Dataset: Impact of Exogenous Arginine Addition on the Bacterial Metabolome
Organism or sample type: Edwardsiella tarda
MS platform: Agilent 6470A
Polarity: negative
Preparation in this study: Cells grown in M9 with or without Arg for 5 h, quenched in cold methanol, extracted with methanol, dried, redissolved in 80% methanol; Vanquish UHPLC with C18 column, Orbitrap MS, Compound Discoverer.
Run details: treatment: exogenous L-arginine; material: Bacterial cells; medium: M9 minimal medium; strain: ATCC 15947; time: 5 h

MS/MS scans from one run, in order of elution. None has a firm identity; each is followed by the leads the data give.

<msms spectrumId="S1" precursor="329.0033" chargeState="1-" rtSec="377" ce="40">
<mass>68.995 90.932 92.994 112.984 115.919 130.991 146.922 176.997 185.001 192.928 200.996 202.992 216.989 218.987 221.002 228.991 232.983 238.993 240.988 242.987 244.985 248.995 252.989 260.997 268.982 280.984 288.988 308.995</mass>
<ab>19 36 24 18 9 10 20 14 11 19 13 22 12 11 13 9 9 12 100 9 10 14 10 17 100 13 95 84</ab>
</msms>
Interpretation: Neutral losses: HF to 308.995, C2H4O2 to 268.982. The spectrum may be mixed.

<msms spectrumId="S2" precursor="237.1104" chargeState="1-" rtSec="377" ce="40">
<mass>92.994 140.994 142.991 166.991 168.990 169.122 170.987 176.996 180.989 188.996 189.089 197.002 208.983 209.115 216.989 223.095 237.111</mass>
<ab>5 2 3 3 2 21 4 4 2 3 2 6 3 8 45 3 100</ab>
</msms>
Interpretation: Ion formula C11H18NaO4-; adduct and structure open. Another ion of the same compound would help confirm this. The spectrum may be mixed.

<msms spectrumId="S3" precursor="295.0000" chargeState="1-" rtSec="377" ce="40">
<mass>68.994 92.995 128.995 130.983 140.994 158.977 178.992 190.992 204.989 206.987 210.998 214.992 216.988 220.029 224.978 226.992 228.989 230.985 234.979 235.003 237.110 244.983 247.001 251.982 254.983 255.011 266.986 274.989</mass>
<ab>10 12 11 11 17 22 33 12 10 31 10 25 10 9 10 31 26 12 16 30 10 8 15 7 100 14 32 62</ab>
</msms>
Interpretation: Not annotated. The spectrum may be mixed.

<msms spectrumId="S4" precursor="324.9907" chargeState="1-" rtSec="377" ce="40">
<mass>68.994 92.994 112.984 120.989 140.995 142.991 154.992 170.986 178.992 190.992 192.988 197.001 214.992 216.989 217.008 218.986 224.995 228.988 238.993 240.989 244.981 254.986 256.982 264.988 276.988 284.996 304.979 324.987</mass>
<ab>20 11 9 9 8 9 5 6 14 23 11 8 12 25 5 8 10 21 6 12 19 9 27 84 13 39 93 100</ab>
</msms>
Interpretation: Likely metal adduct ion. The spectrum may be mixed.

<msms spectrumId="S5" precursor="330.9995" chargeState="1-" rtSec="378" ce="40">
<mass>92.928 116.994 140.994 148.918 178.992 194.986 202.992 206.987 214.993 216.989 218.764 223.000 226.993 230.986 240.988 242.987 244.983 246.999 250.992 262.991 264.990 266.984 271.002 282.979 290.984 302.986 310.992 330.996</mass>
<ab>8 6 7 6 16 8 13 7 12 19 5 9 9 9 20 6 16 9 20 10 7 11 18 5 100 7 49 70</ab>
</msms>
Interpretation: Likely metal adduct ion. The spectrum may be mixed.

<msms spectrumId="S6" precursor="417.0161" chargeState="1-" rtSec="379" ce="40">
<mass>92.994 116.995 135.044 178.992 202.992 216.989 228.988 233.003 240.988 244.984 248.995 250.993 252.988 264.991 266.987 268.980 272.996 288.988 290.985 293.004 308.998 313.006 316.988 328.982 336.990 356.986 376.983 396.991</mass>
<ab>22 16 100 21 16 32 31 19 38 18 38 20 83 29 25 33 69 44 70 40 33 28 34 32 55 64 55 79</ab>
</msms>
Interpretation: Formula candidates: C13H13N4O8S2- (100% of fragment height). The spectrum may be mixed.

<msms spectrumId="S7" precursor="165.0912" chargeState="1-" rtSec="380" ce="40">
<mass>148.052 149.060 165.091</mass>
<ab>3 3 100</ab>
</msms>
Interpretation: Ion C10H13O2-, likely [M-H]- of C10H14O2; structure open. Another ion of the same compound would help confirm this.
Assigned peaks: 149.060: C9H9O2- (loss of CH4); 165.091: C10H13O2- precursor

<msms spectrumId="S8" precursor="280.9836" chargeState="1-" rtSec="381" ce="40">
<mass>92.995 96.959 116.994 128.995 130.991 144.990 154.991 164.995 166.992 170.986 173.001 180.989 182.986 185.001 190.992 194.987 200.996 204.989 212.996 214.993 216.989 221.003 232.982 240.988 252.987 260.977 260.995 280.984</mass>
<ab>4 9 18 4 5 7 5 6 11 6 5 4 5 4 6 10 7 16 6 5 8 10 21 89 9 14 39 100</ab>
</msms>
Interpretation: Unknown. The spectrum may be mixed.

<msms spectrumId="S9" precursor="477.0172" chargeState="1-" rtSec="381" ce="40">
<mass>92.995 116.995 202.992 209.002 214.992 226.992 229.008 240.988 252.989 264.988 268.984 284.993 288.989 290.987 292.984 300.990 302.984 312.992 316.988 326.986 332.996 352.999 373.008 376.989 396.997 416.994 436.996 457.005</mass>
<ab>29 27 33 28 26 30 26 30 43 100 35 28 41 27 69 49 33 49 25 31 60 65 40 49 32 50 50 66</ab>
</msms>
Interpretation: Neutral losses: HF to 457.005, C2H4O2 to 416.994. The spectrum may be mixed.

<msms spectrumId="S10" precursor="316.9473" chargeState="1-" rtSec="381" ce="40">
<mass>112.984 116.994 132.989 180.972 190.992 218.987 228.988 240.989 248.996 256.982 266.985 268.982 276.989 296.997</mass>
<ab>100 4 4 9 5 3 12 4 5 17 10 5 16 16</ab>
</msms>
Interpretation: Reads as salt cluster ion (C5HO6F6Na2-).

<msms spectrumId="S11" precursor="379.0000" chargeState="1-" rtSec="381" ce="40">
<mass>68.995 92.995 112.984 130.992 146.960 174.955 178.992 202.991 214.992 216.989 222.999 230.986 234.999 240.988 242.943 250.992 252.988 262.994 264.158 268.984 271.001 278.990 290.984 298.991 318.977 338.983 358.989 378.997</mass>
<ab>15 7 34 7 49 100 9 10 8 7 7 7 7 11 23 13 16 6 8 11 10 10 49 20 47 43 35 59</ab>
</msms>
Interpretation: Neutral losses: HF to 358.989, C2H4O2 to 318.977. The spectrum may be mixed.

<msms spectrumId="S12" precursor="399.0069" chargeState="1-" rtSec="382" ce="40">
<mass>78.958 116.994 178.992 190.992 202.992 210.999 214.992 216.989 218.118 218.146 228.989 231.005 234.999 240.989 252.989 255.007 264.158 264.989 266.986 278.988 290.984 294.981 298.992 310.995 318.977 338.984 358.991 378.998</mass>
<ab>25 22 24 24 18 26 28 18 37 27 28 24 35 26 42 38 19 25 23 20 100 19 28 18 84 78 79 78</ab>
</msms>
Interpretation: Neutral losses: HF to 378.998, C2H4O2 to 338.984. The spectrum may be mixed.

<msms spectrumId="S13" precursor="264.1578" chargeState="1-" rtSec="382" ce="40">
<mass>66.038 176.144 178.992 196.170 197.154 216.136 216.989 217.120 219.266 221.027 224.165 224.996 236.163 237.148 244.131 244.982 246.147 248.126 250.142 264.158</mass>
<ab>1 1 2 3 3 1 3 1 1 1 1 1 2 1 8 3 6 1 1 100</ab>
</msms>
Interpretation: Ion formula probably C15H22NO3-. Another ion of the same compound would help confirm this.

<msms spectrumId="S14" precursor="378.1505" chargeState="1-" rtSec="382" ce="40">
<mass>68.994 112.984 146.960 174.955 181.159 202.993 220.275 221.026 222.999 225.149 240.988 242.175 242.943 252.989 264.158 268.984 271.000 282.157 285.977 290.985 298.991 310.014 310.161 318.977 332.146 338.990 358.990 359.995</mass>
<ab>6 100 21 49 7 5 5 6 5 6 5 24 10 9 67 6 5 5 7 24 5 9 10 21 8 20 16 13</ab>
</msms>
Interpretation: Ion formula probably C17H25NNaO7-. Another ion of the same compound would help confirm this.
Assigned peaks: 68.994: CH2NaO2-; 112.984: C2H2NaO4-; 181.159: C12H21O-; 225.149: C13H21O3-; 242.175: C13H24NO3-; 332.146: C16H23NNaO5- (loss of CH2O2)

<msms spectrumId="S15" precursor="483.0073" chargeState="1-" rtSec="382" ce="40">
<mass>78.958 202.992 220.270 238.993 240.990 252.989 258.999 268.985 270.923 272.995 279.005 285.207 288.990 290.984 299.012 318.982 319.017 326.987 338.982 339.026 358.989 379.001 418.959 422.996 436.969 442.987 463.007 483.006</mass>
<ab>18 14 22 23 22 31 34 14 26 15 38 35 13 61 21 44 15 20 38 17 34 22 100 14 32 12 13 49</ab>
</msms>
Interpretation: Formula candidates: C15H17O14P2- (90% of fragment height). The spectrum may be mixed.

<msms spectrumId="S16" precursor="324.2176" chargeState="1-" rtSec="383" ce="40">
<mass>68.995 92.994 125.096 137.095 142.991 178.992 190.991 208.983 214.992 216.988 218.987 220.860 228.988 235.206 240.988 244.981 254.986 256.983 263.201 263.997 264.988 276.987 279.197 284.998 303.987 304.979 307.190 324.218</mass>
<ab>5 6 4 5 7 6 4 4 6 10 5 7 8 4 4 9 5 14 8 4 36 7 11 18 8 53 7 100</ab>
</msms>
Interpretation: Neutral losses: NH3 to 307.190, CH3NO to 279.197.

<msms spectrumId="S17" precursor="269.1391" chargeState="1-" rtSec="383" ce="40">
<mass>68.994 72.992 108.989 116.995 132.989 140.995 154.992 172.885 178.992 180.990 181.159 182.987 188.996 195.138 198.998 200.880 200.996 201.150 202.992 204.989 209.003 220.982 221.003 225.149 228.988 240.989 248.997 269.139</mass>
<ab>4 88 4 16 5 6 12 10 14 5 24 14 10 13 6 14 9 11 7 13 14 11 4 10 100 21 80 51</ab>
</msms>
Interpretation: Ion C14H21O5-, likely [M-H]- of C14H22O5; structure open. Some main peaks are unassigned, so the spectrum may be mixed. The spectrum may be mixed.

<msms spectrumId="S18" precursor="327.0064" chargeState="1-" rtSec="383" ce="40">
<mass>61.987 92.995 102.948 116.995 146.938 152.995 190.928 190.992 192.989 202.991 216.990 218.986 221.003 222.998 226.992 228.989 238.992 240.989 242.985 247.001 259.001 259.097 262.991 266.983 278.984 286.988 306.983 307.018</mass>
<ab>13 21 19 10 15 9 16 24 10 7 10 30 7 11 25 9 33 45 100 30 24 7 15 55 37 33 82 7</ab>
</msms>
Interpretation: Likely metal adduct ion. The spectrum may be mixed.

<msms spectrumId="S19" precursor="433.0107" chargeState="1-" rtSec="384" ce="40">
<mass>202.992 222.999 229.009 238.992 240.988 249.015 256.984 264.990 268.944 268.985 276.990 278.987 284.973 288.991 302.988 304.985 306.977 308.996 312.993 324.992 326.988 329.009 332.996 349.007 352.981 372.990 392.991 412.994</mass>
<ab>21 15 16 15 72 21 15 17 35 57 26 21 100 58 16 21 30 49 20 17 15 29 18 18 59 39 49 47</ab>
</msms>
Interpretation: Likely metal adduct ion.
